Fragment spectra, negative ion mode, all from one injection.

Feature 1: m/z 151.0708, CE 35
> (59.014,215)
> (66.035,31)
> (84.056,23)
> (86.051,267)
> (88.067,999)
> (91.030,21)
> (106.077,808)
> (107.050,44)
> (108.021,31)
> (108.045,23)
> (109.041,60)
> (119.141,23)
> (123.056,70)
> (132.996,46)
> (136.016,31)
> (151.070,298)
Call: Low-mass fragments fit 59.014 C2H3O2-. Elutes at 11.5 min.

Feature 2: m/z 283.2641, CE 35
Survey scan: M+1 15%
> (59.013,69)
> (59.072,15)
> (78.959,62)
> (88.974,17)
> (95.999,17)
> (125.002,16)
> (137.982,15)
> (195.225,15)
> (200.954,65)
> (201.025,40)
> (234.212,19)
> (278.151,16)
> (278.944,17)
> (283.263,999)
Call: C18H35O2-; most likely C18H36O2 as [M-H]-. No structure assigned. Elutes at 11.5 min.

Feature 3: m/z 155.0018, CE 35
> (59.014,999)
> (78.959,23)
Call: Tentative composition C3H7O5S-. The call may need more than this one scan. Estimated probability 0.84. Elutes at 11.5 min.
Annotated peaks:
  59.014 C2H3O2-
Structure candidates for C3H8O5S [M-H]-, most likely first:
  LLQ, O=S(=O)(O)CC(O)CO 45%
  2,2-dihydroxypropane-1-sulfonic acid, CC(O)(O)CS(=O)(=O)O 3%
  other 52%

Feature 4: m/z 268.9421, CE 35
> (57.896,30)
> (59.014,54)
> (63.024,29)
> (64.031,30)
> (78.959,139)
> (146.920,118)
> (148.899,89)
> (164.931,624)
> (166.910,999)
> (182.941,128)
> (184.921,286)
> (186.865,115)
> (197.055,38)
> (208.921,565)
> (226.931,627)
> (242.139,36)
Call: Reads as inorganic or metal-containing ion. Estimated probability 0.80. Elutes at 11.6 min.

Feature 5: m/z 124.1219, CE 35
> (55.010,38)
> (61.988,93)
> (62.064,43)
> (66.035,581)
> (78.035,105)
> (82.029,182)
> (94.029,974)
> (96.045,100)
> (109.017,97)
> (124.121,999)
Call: No confident match or formula. The spectrum may be mixed. Elutes at 11.6 min.

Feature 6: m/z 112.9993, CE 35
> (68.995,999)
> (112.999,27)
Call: Tentative composition C3HN2O3-. A better scan would help confirm this. Some main peaks are unassigned, so the spectrum may be mixed. The spectrum may be mixed. Elutes at 11.6 min.

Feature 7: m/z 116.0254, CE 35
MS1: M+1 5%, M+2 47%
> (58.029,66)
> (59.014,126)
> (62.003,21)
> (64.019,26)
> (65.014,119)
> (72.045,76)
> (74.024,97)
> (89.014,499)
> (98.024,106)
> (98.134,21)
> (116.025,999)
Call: C6H2N3-; most likely C6H3N3 as [M-H]-. No structure assigned. Elutes at 11.6 min.

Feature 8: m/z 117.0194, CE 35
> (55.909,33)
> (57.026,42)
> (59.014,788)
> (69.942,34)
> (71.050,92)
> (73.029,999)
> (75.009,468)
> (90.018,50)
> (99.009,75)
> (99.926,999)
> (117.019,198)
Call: Tentatively Succinic acid, O=C(O)CCC(=O)O (C4H6O4, [M-H]-). Estimated probability 0.63. The spectrum may be mixed. Elutes at 11.6 min.
Annotated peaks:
  117.019 C4H5O4- precursor
  99.009 C4H3O3-
  75.009 C2H3O3-
  73.029 C3H5O2-
  59.014 C2H3O2-
Structure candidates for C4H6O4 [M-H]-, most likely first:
  Succinic acid, O=C(O)CCC(=O)O 63%
  other 37%

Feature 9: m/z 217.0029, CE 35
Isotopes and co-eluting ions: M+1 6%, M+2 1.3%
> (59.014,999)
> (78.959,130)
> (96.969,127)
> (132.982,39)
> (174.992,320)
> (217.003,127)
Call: Losses from the precursor: C2H2O to 174.992. Low-mass fragments fit 59.014 C2H3O2-. Tentative formulas, best first: C4H11O6P2- (score 0.40, explains 96%). Elutes at 11.6 min.

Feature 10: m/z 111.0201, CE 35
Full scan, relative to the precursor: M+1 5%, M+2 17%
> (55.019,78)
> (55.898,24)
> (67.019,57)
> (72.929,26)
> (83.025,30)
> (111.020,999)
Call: C4H3N2O2-; most likely C4H4N2O2 as [M-H]-. No structure assigned. Estimated probability 0.82. Elutes at 11.6 min.
Annotated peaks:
  111.020 C4H3N2O2- precursor
  83.025 C3H3N2O-
  55.019 C3H3O-
Structure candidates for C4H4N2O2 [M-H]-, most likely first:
  5-methyloxadiazole-4-carbaldehyde, Cc1onnc1C=O 11%
  1-(oxadiazol-5-yl)ethanone, CC(=O)c1cnno1 7%
  6-hydroxy-4H-pyridazin-3-one, O=C1CC=C(O)N=N1 6%
  other 76%

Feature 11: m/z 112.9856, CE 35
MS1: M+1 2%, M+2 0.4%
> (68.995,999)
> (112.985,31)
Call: Tentatively Trifluoroacetic acid, O=C(O)C(F)(F)F (C2HF3O2, [M-H]-). A better scan would help confirm this. Estimated probability 0.61. Elutes at 11.6 min.
Annotated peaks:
  112.985 C2F3O2- precursor
  68.995 CF3-
Structure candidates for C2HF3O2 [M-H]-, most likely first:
  Trifluoroacetic acid, O=C(O)C(F)(F)F 61%
  2,2-difluoro-2-hydroxyacetyl fluoride, O=C(F)C(O)(F)F 4%
  other 35%

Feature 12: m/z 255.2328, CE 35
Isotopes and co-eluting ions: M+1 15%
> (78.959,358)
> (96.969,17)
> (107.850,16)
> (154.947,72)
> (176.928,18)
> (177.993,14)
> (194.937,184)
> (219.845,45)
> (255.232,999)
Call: The ion is C16H31O2-. Elutes at 11.6 min.

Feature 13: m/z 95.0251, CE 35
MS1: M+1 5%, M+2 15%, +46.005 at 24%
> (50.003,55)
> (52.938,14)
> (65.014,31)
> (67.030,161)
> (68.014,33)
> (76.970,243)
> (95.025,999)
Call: C4H3N2O-; most likely C4H4N2O as [M-H]-. No structure assigned. Estimated probability 0.99. Elutes at 11.6 min.
Annotated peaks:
  95.025 C4H3N2O- precursor
  68.014 C3H2NO-
  67.030 C3H3N2-
  65.014 C3HN2-
  50.003 C3N-
Structure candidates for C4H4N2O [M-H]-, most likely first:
  Pyrimidone, Oc1ncccn1 33%
  1H-imidazole-5-carbaldehyde, O=Cc1cnc[nH]1 6%
  2-Hydroxypyrazine, O=c1cncc[nH]1 5%
  1H-pyrimidin-6-one, O=c1ccnc[nH]1 5%
  other 51%

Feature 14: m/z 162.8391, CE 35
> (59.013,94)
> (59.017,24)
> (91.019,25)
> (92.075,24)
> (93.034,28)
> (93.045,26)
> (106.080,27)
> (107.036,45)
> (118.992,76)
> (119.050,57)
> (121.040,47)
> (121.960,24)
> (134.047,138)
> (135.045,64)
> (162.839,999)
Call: Unassigned. Elutes at 11.6 min.

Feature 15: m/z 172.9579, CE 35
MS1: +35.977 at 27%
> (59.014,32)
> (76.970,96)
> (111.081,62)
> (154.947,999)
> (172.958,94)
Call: Reads as inorganic or metal-containing ion. Estimated probability 0.80. Elutes at 11.6 min.

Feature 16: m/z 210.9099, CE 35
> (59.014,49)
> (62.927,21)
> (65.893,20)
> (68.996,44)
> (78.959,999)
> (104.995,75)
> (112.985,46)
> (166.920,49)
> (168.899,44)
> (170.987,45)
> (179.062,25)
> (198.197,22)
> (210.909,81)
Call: Reads as inorganic or metal-containing ion. Estimated probability 0.80. Elutes at 11.6 min.

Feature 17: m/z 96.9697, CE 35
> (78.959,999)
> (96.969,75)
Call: Tentative composition CH2ClO3-. This ion alone may not settle the call. Estimated probability 0.78. Elutes at 11.6 min.
Annotated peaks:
  96.969 CH2ClO3- precursor
  78.959 CClO2-

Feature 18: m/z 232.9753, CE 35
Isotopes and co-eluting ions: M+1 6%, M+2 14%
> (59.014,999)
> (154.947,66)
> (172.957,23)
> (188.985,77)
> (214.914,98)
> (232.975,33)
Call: Low-mass fragments fit 59.014 C2H3O2-. Tentative formulas, best first: C7H5O7S- (score 0.46, explains 64%). Elutes at 11.6 min.

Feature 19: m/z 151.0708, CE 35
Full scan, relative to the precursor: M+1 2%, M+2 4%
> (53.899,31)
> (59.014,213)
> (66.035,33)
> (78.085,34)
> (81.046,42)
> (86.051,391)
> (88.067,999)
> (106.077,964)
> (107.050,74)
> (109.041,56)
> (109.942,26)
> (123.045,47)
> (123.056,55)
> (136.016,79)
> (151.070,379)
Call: Low-mass fragments fit 59.014 C2H3O2-. Elutes at 11.6 min.

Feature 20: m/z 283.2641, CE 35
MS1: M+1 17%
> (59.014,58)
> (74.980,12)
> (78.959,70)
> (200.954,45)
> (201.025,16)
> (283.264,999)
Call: The ion is C18H35O2-. Elutes at 11.6 min.

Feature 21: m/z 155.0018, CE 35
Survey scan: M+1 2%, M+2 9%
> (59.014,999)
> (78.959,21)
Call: Tentative composition C3H7O5S-. The call may need more than this one scan. Estimated probability 0.84. Elutes at 11.6 min.
Annotated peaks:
  59.014 C2H3O2-
Structure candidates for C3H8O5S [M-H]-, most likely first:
  LLQ, O=S(=O)(O)CC(O)CO 45%
  2,2-dihydroxypropane-1-sulfonic acid, CC(O)(O)CS(=O)(=O)O 3%
  other 52%

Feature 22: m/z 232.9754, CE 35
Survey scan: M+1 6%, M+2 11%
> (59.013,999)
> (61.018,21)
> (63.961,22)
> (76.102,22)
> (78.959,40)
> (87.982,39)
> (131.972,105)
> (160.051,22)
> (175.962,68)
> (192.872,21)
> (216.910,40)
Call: Low-mass fragments fit 59.013 C2H3O2-. Tentative formulas, best first: C7H5O7S- (score 0.36, explains 31%). Elutes at 11.6 min.

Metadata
Species: Homo sapiens
MS platform: Thermo Orbitrap Fusion Lumos Tribrid
Sample metadata: clinical group: leukemia; material: pre-infusion CD19 CAR-T cells; method: HILIC negative mode; sample source: CAR-T cells; outcome: Long term responders
Title: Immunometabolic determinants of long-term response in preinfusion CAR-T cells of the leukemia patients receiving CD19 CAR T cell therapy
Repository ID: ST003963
